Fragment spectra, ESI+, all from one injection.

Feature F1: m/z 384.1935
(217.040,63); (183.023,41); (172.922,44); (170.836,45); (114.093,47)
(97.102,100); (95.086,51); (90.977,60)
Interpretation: Best ion formula, uncertain: C19H31NO5P+. RT = 11.1 min

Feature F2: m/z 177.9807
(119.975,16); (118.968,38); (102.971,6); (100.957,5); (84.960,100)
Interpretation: Likely inorganic or metal-containing ion. (p = 0.80). RT = 11.2 min

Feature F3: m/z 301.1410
(233.244,13); (115.076,85) = C6H11O2+; (111.044,100) = C6H7O2+; (97.884,16); (91.074,15)
(73.073,17); (56.007,14)
Interpretation: Best ion formula, uncertain: C16H22NaO4+. (p = 0.83). RT = 11.3 min

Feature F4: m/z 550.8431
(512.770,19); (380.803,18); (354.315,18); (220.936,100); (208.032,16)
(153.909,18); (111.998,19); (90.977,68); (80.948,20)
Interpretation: Likely inorganic or metal-containing ion. (p = 0.65). RT = 11.8 min

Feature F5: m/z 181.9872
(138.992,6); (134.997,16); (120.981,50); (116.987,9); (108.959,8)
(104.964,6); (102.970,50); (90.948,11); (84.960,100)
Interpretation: Likely inorganic or metal-containing ion. (p = 0.80). RT = 12.0 min

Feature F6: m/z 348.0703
(181.979,15); (152.057,100) = C5H6N5O+; (136.062,26) = C5H6N5+; (75.034,10)
Interpretation: Likely formula C10H14N5O7P ([M+H]+, ion C10H15N5O7P+). (p = 0.78). RT = 13.4 min.
Structure candidates for C10H14N5O7P [M+H]+, most likely first: 2'-Deoxyguanosine 5'-monophosphate, Nc1nc(O)c2ncn(C3CC(O)C(COP(=O)(O)O)O3)c2n1 (0.30); not listed (0.70)

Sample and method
Mass spectrometer: Thermo Fusion
Run type: standard
Material: metabolite standards
Study: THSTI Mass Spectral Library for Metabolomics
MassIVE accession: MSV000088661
